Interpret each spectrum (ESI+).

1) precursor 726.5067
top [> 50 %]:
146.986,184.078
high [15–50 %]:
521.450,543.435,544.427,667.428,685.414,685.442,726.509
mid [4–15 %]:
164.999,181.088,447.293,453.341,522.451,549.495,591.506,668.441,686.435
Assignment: Best ion formula, uncertain: C40H73NO8P+. Likely class: Glycerophospholipids. Retention time: 10.4 min.
Annotated peaks: 726.509: precursor; 667.428: C37H64O8P+ (loss of C3H9N)

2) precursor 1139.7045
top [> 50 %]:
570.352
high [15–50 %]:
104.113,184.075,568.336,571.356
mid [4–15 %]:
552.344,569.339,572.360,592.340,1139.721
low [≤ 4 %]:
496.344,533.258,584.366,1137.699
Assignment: The ion is C60H105N2O14P2+. Another ion of the same compound would help confirm this. Much of the strong signal is not assigned to this ion. Retention time: 5.9 min.

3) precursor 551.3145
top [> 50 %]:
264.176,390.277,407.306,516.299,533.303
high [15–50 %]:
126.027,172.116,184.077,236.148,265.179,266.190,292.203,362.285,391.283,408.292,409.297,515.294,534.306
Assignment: Losses from the precursor: H2O to 533.303, 2 H2O to 515.294. Tentative formulas, best first: C29H47N2O6S+, score 0.13; C32H43N2O6+, score 0.08. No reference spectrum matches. Retention time: 4.9 min.

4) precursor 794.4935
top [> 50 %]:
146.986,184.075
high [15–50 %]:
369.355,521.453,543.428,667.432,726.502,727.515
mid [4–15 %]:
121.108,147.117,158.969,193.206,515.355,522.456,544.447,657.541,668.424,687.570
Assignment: A weak lead: PS 37:6, C43H72NO10P, [M+H]+. Retention time: 10.8 min.
Annotated peaks: 668.424: C36H63NO8P+ (loss of C7H10O2); 667.432: C37H64O8P+ (loss of C6H9NO2); 657.541: C42H73O5+ (loss of CNO5P); 521.453: C33H61O4+; 158.969: CH4O7P+; 147.117: C11H15+

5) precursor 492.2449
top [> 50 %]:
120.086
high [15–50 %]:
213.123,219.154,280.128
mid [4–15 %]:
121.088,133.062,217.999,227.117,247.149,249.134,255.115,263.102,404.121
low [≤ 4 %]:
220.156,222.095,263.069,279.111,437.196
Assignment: Best ion formula, uncertain: C26H38NO6S+. This scan alone may not settle the call. Retention time: 3.1 min.

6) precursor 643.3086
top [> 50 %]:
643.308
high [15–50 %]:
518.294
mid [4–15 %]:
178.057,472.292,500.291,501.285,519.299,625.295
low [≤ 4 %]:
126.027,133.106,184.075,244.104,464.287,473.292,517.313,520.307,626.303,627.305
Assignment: Losses from the precursor: H2O to 625.295. Tentative formulas, best first: C34H44N4NaO7+, score 0.11. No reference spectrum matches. Retention time: 4.0 min.

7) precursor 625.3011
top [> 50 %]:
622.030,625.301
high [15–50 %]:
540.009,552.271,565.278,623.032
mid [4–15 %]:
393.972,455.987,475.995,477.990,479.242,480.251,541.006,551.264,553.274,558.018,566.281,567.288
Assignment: Losses from the precursor: C2H4O2 to 565.278, C6H10O4 to 479.242. No confident formula. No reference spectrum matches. Retention time: 7.2 min.

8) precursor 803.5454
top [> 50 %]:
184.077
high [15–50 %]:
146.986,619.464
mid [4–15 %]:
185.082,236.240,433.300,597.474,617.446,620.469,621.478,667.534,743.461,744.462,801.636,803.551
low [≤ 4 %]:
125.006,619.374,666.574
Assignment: Best ion formula, uncertain: C44H78NNaO8P+. The selected precursor is its M+1 isotope peak. Retention time: 10.1 min.

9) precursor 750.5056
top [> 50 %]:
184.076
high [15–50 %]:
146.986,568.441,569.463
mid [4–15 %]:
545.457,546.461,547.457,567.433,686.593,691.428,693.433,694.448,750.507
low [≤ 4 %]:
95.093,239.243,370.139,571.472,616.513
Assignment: Ion C42H73NO8P+, likely [M+H]+ of C42H72NO8P; structure open. Likely class: Glycerophospholipids. Retention time: 11.2 min.
Annotated peaks: 750.507: precursor; 694.448: C38H65NO8P+ (loss of C4H8); 691.428: C39H64O8P+ (loss of C3H9N); 545.457: C35H61O4+

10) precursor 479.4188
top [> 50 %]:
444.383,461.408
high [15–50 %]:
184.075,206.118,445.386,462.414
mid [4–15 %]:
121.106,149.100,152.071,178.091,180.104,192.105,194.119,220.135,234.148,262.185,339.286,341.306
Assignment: Best ion formula, uncertain: C29H55N2O3+. Retention time: 6.3 min.
Annotated peaks: 461.408: C29H53N2O2+ (loss of H2O); 444.383: C29H50NO2+ (loss of H2O + NH3); 341.306: C21H41O3+ (loss of C8H14N2); 339.286: C21H39O3+ (loss of C8H16N2); 234.148: C14H20NO2+; 220.135: C13H18NO2+; 206.118: C12H16NO2+; 152.071: C8H10NO2+

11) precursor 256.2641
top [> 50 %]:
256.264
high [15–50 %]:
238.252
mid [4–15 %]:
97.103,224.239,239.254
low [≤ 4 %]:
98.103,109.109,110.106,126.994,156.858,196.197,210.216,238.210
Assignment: Best ion formula, uncertain: C16H34NO+. This scan alone may not settle the call. Retention time: 7.7 min.

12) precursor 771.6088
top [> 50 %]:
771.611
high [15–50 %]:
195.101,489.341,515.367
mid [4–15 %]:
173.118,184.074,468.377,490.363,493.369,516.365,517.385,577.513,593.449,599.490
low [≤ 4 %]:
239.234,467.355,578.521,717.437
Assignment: No confident formula. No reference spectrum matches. Retention time: 11.2 min.

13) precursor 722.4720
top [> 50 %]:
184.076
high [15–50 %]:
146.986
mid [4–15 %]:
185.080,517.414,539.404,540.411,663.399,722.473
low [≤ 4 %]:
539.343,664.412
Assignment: Probably PC 32:6, C40H68NO8P, as [M+H]+. Retention time: 8.0 min.
Annotated peaks: 722.473: precursor; 663.399: C37H60O8P+ (loss of C3H9N)

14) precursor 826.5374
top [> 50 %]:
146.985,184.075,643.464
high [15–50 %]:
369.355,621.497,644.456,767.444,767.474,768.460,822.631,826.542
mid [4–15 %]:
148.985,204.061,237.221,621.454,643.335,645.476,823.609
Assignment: A weak lead: PC 40:9;O, C48H78NO9P, [M+H-H2O]+. Retention time: 10.6 min.
Annotated peaks: 826.542: precursor; 768.460: C44H67NO8P+ (loss of C4H10); 643.335: C36H52O8P+ (loss of C12H25N); 369.355: C27H45+; 237.221: C16H29O+; 204.061: C4H15NO6P+; 146.985: C4H4O4P+

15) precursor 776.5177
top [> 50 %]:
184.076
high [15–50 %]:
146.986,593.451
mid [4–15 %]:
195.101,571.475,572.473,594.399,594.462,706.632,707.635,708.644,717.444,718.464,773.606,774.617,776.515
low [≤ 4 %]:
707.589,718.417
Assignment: Best ion formula, uncertain: C42H76NNaO8P+. Likely class: Glycerophospholipids. Retention time: 11.4 min.
Annotated peaks: 776.515: precursor; 717.444: C39H67NaO8P+ (loss of C3H9N); 572.473: C31H68NNaO4P+; 571.475: C37H63O4+

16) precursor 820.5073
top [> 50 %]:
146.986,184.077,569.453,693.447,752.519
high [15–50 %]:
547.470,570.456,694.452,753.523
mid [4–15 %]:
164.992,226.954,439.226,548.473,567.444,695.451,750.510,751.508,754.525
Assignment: Best ion formula, uncertain: C43H76NNaO10P+. Another ion of the same compound would help confirm this. Retention time: 12.2 min.
Annotated peaks: 226.954: C2H5NaO9P+; 164.992: C2H7NaO5P+

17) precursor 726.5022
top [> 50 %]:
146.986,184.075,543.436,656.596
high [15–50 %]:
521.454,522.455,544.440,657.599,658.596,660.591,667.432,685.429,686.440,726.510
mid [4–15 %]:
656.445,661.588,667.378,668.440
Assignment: Best ion formula, uncertain: C38H74NNaO8P+. Likely class: Glycerophospholipids. This scan alone may not settle the call. Retention time: 11.0 min.
Annotated peaks: 726.510: precursor; 667.432: C35H65NaO8P+ (loss of C3H9N)

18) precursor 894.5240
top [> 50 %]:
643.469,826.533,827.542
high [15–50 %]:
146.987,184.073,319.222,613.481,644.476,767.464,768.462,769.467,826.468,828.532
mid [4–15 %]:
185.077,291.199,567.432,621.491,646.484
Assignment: Best ion formula, uncertain: C49H78NNaO10P+. Another ion of the same compound would help confirm this. Retention time: 9.0 min.
Annotated peaks: 319.222: C18H32NaO3+

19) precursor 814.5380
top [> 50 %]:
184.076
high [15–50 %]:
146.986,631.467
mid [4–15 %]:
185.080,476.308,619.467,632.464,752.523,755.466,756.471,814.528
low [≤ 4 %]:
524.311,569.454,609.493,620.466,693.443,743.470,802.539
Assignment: Best ion formula, uncertain: C45H78NNaO8P+. Likely class: Glycerophospholipids. Another ion of the same compound would help confirm this. Retention time: 12.4 min.
Annotated peaks: 814.528: precursor; 755.466: C42H69NaO8P+ (loss of C3H9N)

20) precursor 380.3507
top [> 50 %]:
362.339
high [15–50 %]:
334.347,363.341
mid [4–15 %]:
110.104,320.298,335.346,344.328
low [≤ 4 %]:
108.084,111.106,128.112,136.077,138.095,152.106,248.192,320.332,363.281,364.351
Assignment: Best ion formula, uncertain: C24H46NO2+. Retention time: 8.6 min.
Annotated peaks: 362.339: C24H44NO+ (loss of H2O); 344.328: C24H42N+ (loss of 2 H2O); 334.347: C23H44N+ (loss of CH2O2)

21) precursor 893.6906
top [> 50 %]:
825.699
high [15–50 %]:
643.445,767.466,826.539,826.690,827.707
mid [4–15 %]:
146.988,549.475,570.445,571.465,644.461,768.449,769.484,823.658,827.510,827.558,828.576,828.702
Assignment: Best ion formula, uncertain: C55H98KO6+. Retention time: 11.2 min.
Annotated peaks: 825.699: C53H93O6+ (loss of C2H5K); 823.658: C51H92KO5+ (loss of C4H6O); 571.465: C39H64K+; 549.475: C37H66K+

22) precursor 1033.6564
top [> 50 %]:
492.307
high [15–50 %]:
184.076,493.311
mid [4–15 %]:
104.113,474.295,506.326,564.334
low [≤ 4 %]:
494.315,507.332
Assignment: Best ion formula, uncertain: C54H99O14P2+. Another ion of the same compound would help confirm this. Retention time: 5.3 min.

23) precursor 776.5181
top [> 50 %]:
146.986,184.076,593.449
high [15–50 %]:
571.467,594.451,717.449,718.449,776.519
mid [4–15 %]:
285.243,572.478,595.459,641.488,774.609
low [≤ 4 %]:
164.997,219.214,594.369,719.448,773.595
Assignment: Best ion formula, uncertain: C42H76NNaO8P+. Likely class: Glycerophospholipids. Retention time: 9.9 min.
Annotated peaks: 776.519: precursor; 717.449: C39H67NaO8P+ (loss of C3H9N); 285.243: C17H33O3+

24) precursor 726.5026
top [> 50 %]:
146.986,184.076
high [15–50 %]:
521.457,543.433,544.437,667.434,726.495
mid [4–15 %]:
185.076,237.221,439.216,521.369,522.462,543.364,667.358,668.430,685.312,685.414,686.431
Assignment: Losses from the precursor: C3H9N to 667.434. No confident formula. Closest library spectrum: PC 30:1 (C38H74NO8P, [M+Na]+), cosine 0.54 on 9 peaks; too weak to name it. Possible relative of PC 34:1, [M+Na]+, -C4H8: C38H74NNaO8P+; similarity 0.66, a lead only. Retention time: 11.4 min.

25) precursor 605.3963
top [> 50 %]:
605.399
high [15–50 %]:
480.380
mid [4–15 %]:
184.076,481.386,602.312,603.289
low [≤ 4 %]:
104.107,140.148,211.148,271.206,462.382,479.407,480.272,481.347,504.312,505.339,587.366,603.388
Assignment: Low-mass fragments fit 104.107 C5H14NO+. No confident formula. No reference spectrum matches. Retention time: 4.8 min.

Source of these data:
Source given for the study: animalia
Instrument: maXis
Preparation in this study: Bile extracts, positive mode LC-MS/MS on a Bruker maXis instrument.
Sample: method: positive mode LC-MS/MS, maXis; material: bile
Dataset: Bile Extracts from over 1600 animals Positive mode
Keywords: Bile Acids, Animals, Bile Salts
MassIVE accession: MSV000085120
